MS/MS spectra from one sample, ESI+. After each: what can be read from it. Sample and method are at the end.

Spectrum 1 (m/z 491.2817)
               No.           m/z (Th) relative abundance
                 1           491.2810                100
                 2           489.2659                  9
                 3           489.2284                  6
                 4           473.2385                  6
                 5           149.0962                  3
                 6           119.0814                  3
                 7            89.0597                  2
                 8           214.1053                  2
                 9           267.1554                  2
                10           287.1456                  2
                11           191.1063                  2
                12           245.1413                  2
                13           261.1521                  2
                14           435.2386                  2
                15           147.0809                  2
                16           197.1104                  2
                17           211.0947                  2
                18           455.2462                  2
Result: By mass alone: 149.0962 C10H13O+, 119.0814 C4H11N2O2+, 89.0597 C4H9O2+. Retention 206 s.

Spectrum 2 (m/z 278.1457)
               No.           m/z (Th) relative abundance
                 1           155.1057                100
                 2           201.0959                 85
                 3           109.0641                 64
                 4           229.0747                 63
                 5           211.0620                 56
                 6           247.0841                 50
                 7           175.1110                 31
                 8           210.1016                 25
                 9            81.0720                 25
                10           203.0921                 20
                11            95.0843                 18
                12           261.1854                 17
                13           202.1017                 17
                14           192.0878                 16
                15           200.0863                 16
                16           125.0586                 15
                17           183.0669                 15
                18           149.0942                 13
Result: By mass alone: 109.0641 C7H9O+. Retention 213 s.

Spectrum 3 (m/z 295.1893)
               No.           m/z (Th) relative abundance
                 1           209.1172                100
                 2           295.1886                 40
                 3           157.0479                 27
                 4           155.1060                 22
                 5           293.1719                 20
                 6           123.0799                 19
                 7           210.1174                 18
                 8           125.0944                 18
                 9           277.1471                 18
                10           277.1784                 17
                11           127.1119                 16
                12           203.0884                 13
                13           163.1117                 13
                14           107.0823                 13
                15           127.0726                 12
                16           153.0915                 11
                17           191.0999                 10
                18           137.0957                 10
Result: Ion formula probably C17H27O4+. Confidence 0.61. Retention 216 s.
Annotated peaks: 295.1886 = C17H27O4+ precursor | 277.1784 = C17H25O3+ (H2O lost) | 209.1172 = C12H17O3+ (C5H10O lost) | 163.1117 = C11H15O+ (C6H12O3 lost) | 155.1060 = C9H15O2+ (C8H12O2 lost) | 137.0957 = C9H13O+ (C8H14O3 lost) | 127.1119 = C8H15O+ (C9H12O3 lost) | 123.0799 = C8H11O+ (C9H16O3 lost)

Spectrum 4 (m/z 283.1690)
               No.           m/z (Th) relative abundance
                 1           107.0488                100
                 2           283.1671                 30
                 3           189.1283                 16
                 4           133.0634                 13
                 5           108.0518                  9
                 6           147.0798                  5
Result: Ion C19H23O2+, likely [M+H]+ of C19H22O2; structure open. This scan alone may not settle the call. Confidence 0.73. Retention 208 s.
Annotated peaks: 283.1671 = C19H23O2+ precursor | 147.0798 = C10H11O+ (C9H12O lost) | 133.0634 = C9H9O+ (C10H14O lost) | 107.0488 = C7H7O+ (C12H16O lost)

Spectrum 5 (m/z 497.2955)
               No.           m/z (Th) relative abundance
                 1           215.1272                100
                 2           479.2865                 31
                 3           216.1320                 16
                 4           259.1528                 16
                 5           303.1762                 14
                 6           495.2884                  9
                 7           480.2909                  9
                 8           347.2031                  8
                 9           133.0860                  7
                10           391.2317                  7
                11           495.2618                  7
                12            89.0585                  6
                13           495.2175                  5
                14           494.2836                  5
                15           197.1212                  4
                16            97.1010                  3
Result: Ion C23H45O11+, likely [M+H]+ of C23H44O11; structure open. This scan alone may not settle the call. Confidence 0.80. Retention 218 s.
Candidates for C23H44O11 [M+H]+, with the chance of each: O=C(CCCCCCCC(=O)OCCOCCOCCOCCO)OCCOCCOCCO (in silico), p=6% | O=C(O)CCCCCCCC(=O)OCCOCCOCCOCCOCCOCCOCCO (in silico), p=4% | something else, p=90%
Annotated peaks: 391.2317 = C19H35O8+ (C4H10O3 lost) | 259.1528 = C13H23O5+ | 215.1272 = C11H19O4+ | 133.0860 = C6H13O3+ | 89.0585 = C4H9O2+

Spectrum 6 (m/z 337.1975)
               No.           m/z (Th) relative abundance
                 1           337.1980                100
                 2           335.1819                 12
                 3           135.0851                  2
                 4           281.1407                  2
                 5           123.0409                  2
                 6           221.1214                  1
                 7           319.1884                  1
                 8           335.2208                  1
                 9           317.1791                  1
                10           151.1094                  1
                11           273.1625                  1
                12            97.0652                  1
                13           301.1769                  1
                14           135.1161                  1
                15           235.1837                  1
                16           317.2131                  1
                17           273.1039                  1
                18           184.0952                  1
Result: Ion formula probably C15H25N6O3+. This scan alone may not settle the call. Retention 213 s.

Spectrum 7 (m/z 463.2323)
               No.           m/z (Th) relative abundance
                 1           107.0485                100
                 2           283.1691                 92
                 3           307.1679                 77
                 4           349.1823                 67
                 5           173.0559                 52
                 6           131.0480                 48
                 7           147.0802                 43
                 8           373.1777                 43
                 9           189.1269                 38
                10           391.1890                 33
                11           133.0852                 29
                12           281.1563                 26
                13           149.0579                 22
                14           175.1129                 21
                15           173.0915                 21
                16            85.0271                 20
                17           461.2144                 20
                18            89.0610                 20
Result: Ion C25H35O8+, likely [M+H]+ of C25H34O8; structure open. Retention 209 s.

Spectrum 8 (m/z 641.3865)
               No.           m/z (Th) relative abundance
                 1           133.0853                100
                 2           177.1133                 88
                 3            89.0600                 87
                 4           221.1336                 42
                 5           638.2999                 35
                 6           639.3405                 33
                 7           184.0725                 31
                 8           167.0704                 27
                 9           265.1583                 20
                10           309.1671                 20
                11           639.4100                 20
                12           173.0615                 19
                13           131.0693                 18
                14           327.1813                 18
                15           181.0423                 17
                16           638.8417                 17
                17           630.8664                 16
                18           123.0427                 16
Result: By mass alone: 133.0853 C6H13O3+, 89.0600 C4H9O2+. Retention 205 s.

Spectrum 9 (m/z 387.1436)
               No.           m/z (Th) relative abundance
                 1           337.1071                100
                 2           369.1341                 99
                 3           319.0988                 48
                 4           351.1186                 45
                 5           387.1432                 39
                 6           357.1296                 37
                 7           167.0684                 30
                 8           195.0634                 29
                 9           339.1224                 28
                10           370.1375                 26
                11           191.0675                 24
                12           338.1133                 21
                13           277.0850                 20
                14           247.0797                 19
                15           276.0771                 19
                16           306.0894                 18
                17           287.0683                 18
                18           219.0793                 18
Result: Ion formula probably C21H23O7+. This scan alone may not settle the call. Retention 212 s.

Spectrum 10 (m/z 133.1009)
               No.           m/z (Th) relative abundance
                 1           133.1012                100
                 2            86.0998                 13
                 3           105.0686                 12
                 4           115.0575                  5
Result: Ion formula probably C10H13+. Retention 205 s.

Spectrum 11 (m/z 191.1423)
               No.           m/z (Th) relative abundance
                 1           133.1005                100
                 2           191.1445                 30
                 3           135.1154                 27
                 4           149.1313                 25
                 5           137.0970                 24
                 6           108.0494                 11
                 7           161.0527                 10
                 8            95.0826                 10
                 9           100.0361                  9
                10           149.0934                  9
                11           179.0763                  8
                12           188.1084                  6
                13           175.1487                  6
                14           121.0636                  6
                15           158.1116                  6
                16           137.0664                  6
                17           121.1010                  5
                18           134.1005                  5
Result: Ion formula probably C13H19O+. Confidence 0.83. Retention 205 s.
Candidates for C13H18O [M+H]+, with the chance of each: Megastigmatrienone, C=CC=CC1C(C)=CC(=O)CC1(C)C, p=5% | 4-(2,3,3-trimethylcyclohexa-1,5-dien-1-yl)but-3-en-2-one, CC(=O)C=CC1=C(C)C(C)(C)CC=C1, p=3% | 4-(2,4,4-trimethylcyclohexa-1,5-dien-1-yl)but-3-en-2-one, CC(=O)C=CC1=C(C)CC(C)(C)C=C1, p=3% | 4-(2,3,4-trimethylcyclohexa-1,3-dien-1-yl)but-3-en-2-one, CC(=O)C=CC1=C(C)C(C)=C(C)CC1, p=3% | something else, p=86%
Annotated peaks: 191.1445 = C13H19O+ precursor | 149.1313 = C11H17+ (C2H2O lost) | 135.1154 = C10H15+ (C3H4O lost) | 133.1005 = C10H13+ (C3H6O lost) | 121.1010 = C9H13+ (C4H6O lost) | 121.0636 = C8H9O+ (C5H10 lost)

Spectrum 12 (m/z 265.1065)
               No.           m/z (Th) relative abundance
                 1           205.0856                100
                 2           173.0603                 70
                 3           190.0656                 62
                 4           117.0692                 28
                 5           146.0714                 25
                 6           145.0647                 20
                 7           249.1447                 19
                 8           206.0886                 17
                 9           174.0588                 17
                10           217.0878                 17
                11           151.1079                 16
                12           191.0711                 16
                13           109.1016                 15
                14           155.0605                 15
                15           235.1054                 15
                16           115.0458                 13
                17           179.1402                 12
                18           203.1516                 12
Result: Ion formula C14H17O5+; adduct and structure open. Retention 209 s.

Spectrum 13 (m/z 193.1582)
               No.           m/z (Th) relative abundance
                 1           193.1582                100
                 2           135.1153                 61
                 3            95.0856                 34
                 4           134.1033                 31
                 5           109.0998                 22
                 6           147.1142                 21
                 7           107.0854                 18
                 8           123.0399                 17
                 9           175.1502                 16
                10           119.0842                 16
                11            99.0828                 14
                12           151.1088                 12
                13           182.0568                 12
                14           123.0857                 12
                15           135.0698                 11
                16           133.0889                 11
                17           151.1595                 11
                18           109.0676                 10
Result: Ion formula probably C13H21O+. Retention 206 s.

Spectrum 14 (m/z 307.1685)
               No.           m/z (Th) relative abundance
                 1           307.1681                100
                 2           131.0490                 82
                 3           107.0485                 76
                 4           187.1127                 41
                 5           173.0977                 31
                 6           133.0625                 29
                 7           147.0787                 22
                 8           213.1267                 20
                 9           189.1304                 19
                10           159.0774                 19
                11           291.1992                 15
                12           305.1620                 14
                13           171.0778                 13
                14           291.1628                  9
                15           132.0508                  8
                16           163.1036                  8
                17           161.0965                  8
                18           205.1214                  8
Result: Ion formula C21H23O2+; adduct and structure open. Possibly formed in the source. Retention 209 s.

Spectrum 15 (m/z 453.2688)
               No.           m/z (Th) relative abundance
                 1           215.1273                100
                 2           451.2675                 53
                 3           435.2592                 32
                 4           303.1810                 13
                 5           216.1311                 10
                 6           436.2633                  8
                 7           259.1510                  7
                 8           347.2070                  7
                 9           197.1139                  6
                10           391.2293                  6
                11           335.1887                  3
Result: Ion C21H41O10+, likely [M+H]+ of C21H40O10; structure open. This scan alone may not settle the call. Confidence 0.79. Retention 215 s.
Candidates for C21H40O10 [M+H]+, with the chance of each: O=C(O)CCCCCCCC(=O)OCCOCCOCCOCCOCCOCCO (in silico), p=15% | something else, p=85%
Annotated peaks: 215.1273 = C11H19O4+

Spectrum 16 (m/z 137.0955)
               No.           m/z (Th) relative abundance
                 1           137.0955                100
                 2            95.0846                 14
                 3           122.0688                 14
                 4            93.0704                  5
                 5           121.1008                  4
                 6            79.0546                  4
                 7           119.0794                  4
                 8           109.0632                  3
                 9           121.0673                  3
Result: Ion formula probably C9H13O+. Retention 204 s.

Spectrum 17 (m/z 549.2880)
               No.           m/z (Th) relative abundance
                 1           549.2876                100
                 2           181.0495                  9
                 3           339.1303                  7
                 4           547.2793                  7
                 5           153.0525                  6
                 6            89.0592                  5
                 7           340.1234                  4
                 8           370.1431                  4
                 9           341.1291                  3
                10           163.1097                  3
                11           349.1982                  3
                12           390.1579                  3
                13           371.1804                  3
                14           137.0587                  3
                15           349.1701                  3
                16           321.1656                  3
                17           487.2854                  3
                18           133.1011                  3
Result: By mass alone: 133.1011 C10H13+, 89.0592 C4H9O2+. Retention 207 s.

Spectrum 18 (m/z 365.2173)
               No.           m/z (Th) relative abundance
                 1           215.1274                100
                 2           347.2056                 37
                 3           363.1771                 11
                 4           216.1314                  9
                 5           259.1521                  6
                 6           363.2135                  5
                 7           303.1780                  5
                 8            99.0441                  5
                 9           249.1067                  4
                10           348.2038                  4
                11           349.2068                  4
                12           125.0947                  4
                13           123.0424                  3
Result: Ion formula probably C17H33O8+. This ion alone may not settle the call. Confidence 0.56. Retention 206 s.
Annotated peaks: 347.2056 = C17H31O7+ (H2O lost) | 303.1780 = C15H27O6+ (C2H6O2 lost) | 259.1521 = C13H23O5+ (C4H10O3 lost) | 215.1274 = C11H19O4+ (C6H14O4 lost) | 99.0441 = C5H7O2+

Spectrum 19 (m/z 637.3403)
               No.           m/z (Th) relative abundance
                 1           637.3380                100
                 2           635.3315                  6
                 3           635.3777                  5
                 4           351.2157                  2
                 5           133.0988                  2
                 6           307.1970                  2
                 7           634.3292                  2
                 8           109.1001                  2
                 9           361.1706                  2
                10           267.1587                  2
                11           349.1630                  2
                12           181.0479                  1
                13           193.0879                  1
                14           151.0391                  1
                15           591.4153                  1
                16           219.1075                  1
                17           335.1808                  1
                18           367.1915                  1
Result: By mass alone: 109.1001 C8H13+. Retention 217 s.

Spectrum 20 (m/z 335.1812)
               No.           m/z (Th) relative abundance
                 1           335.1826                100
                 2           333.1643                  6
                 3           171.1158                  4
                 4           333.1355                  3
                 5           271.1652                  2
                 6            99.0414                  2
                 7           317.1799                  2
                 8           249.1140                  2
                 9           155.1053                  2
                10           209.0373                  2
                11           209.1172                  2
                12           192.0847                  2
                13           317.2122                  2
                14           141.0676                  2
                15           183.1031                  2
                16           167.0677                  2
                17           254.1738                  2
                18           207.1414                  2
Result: Ion formula probably C17H28NaO5+. This scan alone may not settle the call. Retention 217 s.

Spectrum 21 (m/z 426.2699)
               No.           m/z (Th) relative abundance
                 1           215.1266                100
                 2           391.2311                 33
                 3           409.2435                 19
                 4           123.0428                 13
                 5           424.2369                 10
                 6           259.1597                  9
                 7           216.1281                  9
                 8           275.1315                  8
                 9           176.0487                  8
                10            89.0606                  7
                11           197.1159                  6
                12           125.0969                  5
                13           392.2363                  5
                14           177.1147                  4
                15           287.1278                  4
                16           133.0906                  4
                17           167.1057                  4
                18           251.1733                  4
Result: Ion C19H40NO9+, likely [M+NH4]+ of C19H36O9; structure open. Confidence 0.85. Retention 211 s.
Candidates for C19H36O9 [M+NH4]+, with the chance of each: O=C(O)CCCCCCCC(=O)OCCOCCOCCOCCOCCO (in silico), p=20% | something else, p=80%
Annotated peaks: 391.2311 = C19H35O8+ (H2O + NH3 lost) | 215.1266 = C11H19O4+ | 197.1159 = C11H17O3+ | 123.0428 = C7H7O2+

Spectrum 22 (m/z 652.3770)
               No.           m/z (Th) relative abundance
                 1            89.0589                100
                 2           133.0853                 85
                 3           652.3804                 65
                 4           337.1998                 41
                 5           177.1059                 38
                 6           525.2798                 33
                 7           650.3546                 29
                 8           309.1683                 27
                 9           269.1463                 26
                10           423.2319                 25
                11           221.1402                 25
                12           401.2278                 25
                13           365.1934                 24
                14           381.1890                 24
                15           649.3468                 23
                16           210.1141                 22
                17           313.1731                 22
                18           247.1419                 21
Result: By mass alone: 133.0853 C6H13O3+, 89.0589 C4H9O2+. Retention 205 s.

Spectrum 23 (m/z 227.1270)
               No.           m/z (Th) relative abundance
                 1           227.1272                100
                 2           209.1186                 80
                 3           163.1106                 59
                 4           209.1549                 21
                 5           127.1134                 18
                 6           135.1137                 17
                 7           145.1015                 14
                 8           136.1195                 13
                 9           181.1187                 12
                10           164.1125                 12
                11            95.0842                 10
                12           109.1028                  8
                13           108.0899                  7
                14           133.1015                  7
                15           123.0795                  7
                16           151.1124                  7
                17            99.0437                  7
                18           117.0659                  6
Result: Ion formula C12H19O4+; adduct and structure open. This scan alone may not settle the call. Retention 210 s.

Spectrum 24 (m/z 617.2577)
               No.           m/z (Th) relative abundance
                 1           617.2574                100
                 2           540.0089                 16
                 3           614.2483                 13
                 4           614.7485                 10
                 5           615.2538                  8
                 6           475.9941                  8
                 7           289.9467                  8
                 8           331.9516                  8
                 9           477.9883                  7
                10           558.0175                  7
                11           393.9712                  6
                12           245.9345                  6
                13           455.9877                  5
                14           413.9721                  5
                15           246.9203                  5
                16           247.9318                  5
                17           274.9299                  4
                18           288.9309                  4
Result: Ion formula probably C30H42NaO12+. This scan alone may not settle the call. Retention 207 s.

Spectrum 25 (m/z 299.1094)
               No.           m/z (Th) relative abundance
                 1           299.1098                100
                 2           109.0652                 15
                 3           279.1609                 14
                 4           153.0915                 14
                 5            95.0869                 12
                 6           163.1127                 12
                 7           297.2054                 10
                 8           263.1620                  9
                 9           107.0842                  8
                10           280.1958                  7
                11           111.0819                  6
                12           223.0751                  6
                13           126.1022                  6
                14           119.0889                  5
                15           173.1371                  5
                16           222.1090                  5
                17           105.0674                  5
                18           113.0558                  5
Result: Ion formula probably C12H20NaO7+. This scan alone may not settle the call. Retention 216 s.
